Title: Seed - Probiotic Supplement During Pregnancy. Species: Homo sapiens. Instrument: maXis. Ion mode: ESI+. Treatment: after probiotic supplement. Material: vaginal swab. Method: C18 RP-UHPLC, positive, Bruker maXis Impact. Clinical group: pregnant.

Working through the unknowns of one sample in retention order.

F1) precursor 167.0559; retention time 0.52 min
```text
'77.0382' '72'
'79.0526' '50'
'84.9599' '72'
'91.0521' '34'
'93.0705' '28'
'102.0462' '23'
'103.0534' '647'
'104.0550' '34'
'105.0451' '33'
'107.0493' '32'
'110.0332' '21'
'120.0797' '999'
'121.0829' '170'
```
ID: The ion is C6H7N4O2+. Some main peaks are unassigned, so the spectrum may be mixed.

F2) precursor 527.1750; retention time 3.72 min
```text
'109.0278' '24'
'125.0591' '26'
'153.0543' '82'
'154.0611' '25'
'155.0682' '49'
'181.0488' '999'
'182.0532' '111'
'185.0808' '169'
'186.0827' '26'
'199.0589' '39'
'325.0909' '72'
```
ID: Peaks explained: 325.0909 C15H17O8+, 185.0808 C9H13O4+, 181.0488 C9H9O4+, 153.0543 C8H9O3+. [M+H]+ of C24H30O13; a weak lead is COc1cc(C(=O)OCC2OC(Oc3cc(OC)c(OC)c(OC)c3)C(O)C(O)C2O)cc(OC)c1O or something close to it. Class: Tannins.
Ranked candidates for C24H30O13 [M+H]+: COc1cc(C(=O)OCC2OC(Oc3cc(OC)c(OC)c(OC)c3)C(O)C(O)C2O)cc(OC)c1O: 0.12; COc1cc(OC)c(OC2OC(COC(=O)c3cc(OC)c(O)c(OC)c3)C(O)C(O)C2O)c(OC)c1 (in silico): 0.04; not listed: 0.84

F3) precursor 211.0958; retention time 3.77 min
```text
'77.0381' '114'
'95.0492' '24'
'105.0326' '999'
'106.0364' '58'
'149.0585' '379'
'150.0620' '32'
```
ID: [M+H]+ of C11H14O4, probably 2-(2-Hydroxyethoxy)ethyl benzoate, O=C(OCCOCCO)c1ccccc1. Class: Benzene and substituted derivatives.
Ranked candidates for C11H14O4 [M+H]+: 2-(2-Hydroxyethoxy)ethyl benzoate, O=C(OCCOCCO)c1ccccc1: 0.75; not listed: 0.25

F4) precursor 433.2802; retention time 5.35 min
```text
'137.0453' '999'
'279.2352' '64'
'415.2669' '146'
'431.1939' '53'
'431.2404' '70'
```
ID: Precursor loses H2O to 415.2669. Tentative composition C23H37N4O4+.

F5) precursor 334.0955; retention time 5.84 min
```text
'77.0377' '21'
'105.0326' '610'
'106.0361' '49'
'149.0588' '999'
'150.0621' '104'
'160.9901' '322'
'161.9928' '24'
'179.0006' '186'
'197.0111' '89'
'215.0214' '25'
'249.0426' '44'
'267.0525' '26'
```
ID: Candidate ion formulas, none certain: C15H17N3O4P+ 0.10. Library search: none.

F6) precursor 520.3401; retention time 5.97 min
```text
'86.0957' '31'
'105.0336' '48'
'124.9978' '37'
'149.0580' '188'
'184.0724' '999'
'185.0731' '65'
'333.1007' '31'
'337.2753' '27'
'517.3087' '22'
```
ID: Probably LPC 18:2, C26H50NO7P, as [M+H]+.

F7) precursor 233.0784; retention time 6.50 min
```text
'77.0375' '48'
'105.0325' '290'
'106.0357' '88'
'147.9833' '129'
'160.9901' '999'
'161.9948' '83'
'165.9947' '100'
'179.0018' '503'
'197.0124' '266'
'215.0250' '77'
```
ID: The ion is C11H14NaO4+. Some main peaks are unassigned, so the spectrum may be mixed.

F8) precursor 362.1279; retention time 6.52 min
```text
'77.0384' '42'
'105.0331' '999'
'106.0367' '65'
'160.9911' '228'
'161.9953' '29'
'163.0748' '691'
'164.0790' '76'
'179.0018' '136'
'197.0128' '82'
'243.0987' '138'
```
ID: No formula scored well. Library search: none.

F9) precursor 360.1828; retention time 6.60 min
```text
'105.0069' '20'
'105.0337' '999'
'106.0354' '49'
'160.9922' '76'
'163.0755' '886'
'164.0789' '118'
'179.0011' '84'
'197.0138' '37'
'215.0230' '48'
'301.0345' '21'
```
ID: Peaks explained: 163.0755 C10H11O2+, 105.0337 C7H5O+. [M+NH4]+ of C20H22O5; best candidate, uncertain: Di(propylene glycol) dibenzoate, CC(COCC(C)OC(=O)c1ccccc1)OC(=O)c1ccccc1. Class: Benzene and substituted derivatives.
Ranked candidates for C20H22O5 [M+NH4]+: Di(propylene glycol) dibenzoate, CC(COCC(C)OC(=O)c1ccccc1)OC(=O)c1ccccc1: 0.62; 2-(2-benzoyloxypropoxy)propyl benzoate, CC(COC(=O)c1ccccc1)OCC(C)OC(=O)c1ccccc1: 0.14; 2-(1-benzoyloxypropan-2-yloxy)propyl benzoate, CC(COC(=O)c1ccccc1)OC(C)COC(=O)c1ccccc1: 0.06; 3-(3-benzoyloxypropoxy)propyl benzoate, O=C(OCCCOCCCOC(=O)c1ccccc1)c1ccccc1: 0.04; not listed: 0.14

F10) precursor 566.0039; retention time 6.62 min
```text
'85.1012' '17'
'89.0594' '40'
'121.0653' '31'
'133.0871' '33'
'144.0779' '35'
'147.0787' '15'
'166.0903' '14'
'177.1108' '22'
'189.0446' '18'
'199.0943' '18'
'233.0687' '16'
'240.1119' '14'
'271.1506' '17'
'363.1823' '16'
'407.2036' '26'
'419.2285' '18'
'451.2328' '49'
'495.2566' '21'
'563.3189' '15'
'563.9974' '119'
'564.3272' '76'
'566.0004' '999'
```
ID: By mass alone: 89.0594 C4H9O2+, 85.1012 C6H13+. No formula scored well. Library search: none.

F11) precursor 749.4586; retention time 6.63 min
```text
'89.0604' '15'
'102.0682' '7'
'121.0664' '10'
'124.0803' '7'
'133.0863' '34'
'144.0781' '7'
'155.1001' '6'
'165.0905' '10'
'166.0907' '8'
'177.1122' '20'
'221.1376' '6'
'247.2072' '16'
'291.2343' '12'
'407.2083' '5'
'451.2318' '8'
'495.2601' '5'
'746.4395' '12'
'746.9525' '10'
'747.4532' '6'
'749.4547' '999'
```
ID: By mass alone: 89.0604 C4H9O2+. Candidate ion formulas, none certain: C38H70O12P+ 0.10. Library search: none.

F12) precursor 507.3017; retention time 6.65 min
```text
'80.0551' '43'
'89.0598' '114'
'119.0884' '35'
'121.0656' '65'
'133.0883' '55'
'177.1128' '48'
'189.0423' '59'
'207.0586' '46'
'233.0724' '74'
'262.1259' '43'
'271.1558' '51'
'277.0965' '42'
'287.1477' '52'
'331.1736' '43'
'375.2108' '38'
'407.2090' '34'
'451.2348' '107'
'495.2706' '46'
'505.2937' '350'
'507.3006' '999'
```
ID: Precursor loses C4H8 to 451.2348. By mass alone: 89.0598 C4H9O2+. No formula scored well. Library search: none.

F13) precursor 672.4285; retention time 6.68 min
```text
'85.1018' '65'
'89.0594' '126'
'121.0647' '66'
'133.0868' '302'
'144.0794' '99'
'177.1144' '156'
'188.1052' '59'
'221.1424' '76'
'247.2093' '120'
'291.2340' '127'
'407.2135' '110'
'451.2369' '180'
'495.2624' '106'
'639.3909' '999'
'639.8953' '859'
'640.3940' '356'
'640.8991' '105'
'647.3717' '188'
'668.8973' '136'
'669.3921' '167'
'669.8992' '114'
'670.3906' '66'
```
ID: By mass alone: 89.0594 C4H9O2+, 85.1018 C6H13+. No formula scored well. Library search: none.

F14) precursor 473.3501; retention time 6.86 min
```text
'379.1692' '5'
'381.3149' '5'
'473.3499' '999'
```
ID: Tentative composition C24H50NaO7+. A better scan would help confirm this.

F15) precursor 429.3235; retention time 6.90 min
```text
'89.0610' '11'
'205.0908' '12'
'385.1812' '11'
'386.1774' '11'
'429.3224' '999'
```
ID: Tentative composition C22H46NaO6+. A better scan would help confirm this.

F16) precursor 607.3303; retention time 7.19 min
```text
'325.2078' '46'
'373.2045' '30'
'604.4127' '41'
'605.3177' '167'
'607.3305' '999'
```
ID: Tentative composition C34H48NaO8+. A better scan would help confirm this.

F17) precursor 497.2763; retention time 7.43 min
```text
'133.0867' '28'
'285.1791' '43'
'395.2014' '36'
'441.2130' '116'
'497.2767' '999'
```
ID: Precursor loses C4H8 to 441.2130. Likely formula C28H43O4P ([M+Na]+, ion C28H43NaO4P+). Another ion of the same compound would help confirm this.

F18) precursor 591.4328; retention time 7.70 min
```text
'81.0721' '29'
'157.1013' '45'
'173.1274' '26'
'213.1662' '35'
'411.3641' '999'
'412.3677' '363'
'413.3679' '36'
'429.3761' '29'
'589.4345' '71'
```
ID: Precursor loses C6H12O6 to 411.3641. Tentative composition C35H59O7+. A better scan would help confirm this.
Ranked candidates for C35H58O7 [M+H]+: CCC(CCC(C)C1CCC2C3C(=O)C=C4CC(OC5OC(CO)C(O)C(O)C5O)CCC4(C)C3CCC12C)C(C)C: 0.24; not listed: 0.76

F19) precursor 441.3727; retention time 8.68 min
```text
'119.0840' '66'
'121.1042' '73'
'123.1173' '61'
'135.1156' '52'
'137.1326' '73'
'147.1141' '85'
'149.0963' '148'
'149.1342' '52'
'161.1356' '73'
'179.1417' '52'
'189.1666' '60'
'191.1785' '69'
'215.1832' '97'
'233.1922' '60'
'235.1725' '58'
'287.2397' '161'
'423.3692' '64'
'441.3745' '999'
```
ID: Likely formula C30H48O2 ([M+H]+, ion C30H49O2+).
Ranked candidates for C30H48O2 [M+H]+: 11-oxo-alpha-amyrin, CC1CCC2(C)CCC3(C)C(=CC(=O)C4C5(C)CCC(O)C(C)(C)C5CCC43C)C2C1C: 0.30; Betulinaldehyde, C=C(C)C1CCC2(C=O)CCC3(C)C(CCC4C5(C)CCC(O)C(C)(C)C5CCC43C)C12: 0.04; not listed: 0.66

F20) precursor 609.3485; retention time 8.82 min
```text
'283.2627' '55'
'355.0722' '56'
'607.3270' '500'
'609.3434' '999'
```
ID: Reads as siloxane background ion. A better scan would help confirm this.

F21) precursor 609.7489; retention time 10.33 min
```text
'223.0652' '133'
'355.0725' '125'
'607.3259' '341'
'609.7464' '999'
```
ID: Reads as siloxane background ion.

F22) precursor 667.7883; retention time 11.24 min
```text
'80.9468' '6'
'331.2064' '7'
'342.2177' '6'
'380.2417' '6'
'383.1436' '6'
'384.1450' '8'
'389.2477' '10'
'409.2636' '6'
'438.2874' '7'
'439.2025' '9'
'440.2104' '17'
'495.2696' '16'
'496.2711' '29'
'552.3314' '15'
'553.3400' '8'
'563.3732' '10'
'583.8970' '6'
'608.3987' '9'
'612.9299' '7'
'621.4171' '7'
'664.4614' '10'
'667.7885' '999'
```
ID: Reads as inorganic or metal-containing ion. A better scan would help confirm this.

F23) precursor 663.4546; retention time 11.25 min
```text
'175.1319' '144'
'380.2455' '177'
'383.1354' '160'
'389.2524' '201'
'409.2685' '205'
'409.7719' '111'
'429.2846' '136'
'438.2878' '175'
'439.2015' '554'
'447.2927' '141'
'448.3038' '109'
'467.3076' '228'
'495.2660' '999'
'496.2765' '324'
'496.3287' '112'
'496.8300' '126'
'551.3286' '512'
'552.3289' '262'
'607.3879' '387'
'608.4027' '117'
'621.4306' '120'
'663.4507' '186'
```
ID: Precursor loses C4H8 to 607.3879. [M+H]+ of C42H63O4P; best candidate, uncertain: Tris(2,4-di-tert-butylphenyl)phosphate, CC(C)(C)c1ccc(OP(=O)(Oc2ccc(C(C)(C)C)cc2C(C)(C)C)Oc2ccc(C(C)(C)C)cc2C(C)(C)C)c(C(C)(C)C)c1.
Ranked candidates for C42H63O4P [M+H]+: Tris(2,4-di-tert-butylphenyl)phosphate, CC(C)(C)c1ccc(OP(=O)(Oc2ccc(C(C)(C)C)cc2C(C)(C)C)Oc2ccc(C(C)(C)C)cc2C(C)(C)C)c(C(C)(C)C)c1: 0.55; tris(2,6-ditert-butylphenyl) phosphate, CC(C)(C)c1cccc(C(C)(C)C)c1OP(=O)(Oc1c(C(C)(C)C)cccc1C(C)(C)C)Oc1c(C(C)(C)C)cccc1C(C)(C)C: 0.04; not listed: 0.41

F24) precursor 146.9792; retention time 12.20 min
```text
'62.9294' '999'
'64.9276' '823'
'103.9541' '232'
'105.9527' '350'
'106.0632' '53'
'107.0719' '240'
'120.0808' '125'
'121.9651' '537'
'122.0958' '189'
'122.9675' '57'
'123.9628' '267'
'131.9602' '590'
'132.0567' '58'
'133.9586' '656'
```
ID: Reads as inorganic or metal-containing ion.
